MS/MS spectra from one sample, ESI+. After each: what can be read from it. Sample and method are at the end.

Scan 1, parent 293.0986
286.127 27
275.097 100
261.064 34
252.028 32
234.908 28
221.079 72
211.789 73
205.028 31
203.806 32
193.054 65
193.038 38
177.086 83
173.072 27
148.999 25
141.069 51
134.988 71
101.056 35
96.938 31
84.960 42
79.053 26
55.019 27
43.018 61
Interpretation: By mass alone: 141.069 C11H9+, 43.018 C2H3O+.

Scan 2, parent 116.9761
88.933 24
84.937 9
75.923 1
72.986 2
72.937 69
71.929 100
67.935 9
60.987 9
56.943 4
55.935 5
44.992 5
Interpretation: Likely inorganic or metal-containing ion. (p = 0.80).

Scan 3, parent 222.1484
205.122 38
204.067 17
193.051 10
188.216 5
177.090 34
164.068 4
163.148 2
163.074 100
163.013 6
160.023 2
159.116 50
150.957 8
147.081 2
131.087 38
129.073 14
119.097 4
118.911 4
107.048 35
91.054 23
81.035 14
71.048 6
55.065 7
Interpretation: Tentative composition C13H20NO2+. The call may need more than this one scan.

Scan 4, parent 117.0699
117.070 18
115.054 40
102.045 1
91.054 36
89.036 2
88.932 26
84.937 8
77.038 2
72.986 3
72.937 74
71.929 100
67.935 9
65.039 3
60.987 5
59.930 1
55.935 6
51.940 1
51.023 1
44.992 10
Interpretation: Tentative composition C9H9+. The call may need more than this one scan. Some main peaks are unassigned, so the spectrum may be mixed.

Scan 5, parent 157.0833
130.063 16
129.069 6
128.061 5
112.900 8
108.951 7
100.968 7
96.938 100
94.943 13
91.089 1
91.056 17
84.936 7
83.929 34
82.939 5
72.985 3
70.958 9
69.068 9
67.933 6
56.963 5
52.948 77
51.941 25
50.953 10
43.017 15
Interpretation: Likely inorganic or metal-containing ion. (p = 0.80).

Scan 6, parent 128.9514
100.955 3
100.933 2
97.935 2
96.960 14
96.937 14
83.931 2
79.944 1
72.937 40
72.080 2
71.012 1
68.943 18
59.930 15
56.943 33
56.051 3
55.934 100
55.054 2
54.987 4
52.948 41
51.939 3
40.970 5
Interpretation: Likely inorganic or metal-containing ion. (p = 0.80).

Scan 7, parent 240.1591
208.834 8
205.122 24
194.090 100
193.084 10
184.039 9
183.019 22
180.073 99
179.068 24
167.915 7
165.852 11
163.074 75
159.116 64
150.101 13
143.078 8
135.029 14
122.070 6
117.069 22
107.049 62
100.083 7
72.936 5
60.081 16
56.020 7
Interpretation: Tentative composition C13H22NO3+. Some main peaks are unassigned, so the spectrum may be mixed.

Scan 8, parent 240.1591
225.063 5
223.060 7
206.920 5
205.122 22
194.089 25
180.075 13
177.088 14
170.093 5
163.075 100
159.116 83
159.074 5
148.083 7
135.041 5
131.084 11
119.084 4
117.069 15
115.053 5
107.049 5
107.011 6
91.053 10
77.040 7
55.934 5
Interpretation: Tentative composition C13H22NO3+. The call may need more than this one scan. (p = 0.61).
Candidates for C13H18O3 [M+NH4]+, with the chance of each: 2-Hydroxyibuprofen, CC(C(=O)O)c1ccc(CC(C)(C)O)cc1 (35%) | not listed (65%)
Fragment ions: 91.053 C7H7+ | 107.049 C7H7O+ | 115.053 C9H7+ | 117.069 C9H9+ | 131.084 C10H11+ | 159.116 C12H15+ | 163.075 C10H11O2+ | 205.122 C13H17O2+

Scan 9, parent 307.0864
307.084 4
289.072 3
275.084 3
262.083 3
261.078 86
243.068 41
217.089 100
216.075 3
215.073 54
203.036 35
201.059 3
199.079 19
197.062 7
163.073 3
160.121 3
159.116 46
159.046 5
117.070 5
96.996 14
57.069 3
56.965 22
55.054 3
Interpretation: By mass alone: 117.070 C9H9+.

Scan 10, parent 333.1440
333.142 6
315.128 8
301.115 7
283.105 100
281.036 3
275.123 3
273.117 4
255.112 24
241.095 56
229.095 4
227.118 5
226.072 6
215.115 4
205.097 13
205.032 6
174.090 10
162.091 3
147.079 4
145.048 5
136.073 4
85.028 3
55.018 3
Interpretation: C17H21N2O5+; most likely C17H20N2O5 as [M+H]+. No structure assigned.

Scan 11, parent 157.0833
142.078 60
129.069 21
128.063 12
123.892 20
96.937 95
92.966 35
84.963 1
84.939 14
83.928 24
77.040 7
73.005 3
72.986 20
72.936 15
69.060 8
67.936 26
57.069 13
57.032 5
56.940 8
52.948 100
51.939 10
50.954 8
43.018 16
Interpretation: No confident match or formula.

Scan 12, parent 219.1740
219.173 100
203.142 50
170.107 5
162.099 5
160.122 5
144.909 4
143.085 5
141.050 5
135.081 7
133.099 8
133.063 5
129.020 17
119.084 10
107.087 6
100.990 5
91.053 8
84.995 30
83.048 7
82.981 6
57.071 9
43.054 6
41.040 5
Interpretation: Composition C15H23O+; not identified further.

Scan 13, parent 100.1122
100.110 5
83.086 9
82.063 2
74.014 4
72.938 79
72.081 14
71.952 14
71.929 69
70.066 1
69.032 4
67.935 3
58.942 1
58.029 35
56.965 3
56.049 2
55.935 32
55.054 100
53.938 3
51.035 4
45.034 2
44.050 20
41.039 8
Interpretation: C6H14N+; most likely C6H13N as [M+H]+. No structure assigned. Some main peaks are unassigned, so the spectrum may be mixed.

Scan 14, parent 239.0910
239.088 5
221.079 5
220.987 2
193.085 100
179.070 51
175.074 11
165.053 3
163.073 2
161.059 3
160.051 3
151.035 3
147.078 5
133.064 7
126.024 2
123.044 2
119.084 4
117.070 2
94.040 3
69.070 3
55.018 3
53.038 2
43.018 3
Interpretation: C12H15O5+; most likely C12H14O5 as [M+H]+. No structure assigned. (p = 0.78).
Candidates for C12H14O5 [M+H]+, with the chance of each: 3-carboxy-4-methyl-5-propylene-2-furanpropanoic acid, CC=Cc1oc(CCC(=O)O)c(C(=O)O)c1C (40%) | 3,4-dimethyl-5-carboxyethyl-2-furanacrylic acid, Cc1c(C=CC(=O)O)oc(CCC(=O)O)c1C (5%) | not listed (55%)
Fragment ions: 119.084 C9H11+ | 133.064 C9H9O+ | 179.070 C10H11O3+ | 193.085 C11H13O3+

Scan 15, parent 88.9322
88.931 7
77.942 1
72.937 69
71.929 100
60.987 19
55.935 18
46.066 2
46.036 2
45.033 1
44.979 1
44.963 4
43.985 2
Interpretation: Likely inorganic or metal-containing ion. (p = 0.80).

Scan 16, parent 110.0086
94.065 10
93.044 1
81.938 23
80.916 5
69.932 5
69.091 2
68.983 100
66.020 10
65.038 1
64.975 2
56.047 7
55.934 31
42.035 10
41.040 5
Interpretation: Likely inorganic or metal-containing ion. (p = 0.80).

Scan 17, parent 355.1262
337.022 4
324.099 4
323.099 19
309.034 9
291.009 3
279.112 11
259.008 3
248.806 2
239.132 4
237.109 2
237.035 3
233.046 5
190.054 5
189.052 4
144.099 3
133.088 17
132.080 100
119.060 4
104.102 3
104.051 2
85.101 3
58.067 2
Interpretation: Losses from the precursor: CH4O to 323.099. By mass alone: 132.080 C9H10N+.

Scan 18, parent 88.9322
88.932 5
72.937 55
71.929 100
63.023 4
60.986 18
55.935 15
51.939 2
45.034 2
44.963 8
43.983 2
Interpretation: Likely inorganic or metal-containing ion. (p = 0.80).

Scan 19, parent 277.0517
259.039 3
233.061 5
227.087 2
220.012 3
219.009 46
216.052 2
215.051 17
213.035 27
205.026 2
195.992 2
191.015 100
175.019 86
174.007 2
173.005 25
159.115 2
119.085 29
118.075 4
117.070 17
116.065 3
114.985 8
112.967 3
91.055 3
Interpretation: Tentative formulas, best first: C8H14N4O3PS+ (81% of fragment height). Losses from the precursor: CH2O2 + H2O to 213.035. By mass alone: 119.085 C9H11+, 117.070 C9H9+.

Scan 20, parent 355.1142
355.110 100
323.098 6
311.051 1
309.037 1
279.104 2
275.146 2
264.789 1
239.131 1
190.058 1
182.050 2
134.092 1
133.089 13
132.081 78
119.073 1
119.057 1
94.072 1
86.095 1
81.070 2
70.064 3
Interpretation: Tentative formulas, best first: C16H23N2O3S2+ (65% of fragment height). By mass alone: 132.081 C9H10N+.

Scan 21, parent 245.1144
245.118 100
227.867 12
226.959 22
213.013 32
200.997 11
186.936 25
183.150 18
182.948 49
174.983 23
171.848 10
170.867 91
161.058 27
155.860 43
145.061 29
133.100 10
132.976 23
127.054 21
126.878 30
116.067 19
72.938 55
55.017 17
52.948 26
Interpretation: By mass alone: 145.061 C5H9N2O3+, 55.017 C3H3O+.

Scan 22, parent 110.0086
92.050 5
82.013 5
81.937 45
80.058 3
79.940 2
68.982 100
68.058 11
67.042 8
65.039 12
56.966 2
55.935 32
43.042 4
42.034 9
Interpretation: Likely inorganic or metal-containing ion. (p = 0.80).

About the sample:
Source: Homo sapiens
Acquired on: 6545 Q-TOF LC/MS
Study: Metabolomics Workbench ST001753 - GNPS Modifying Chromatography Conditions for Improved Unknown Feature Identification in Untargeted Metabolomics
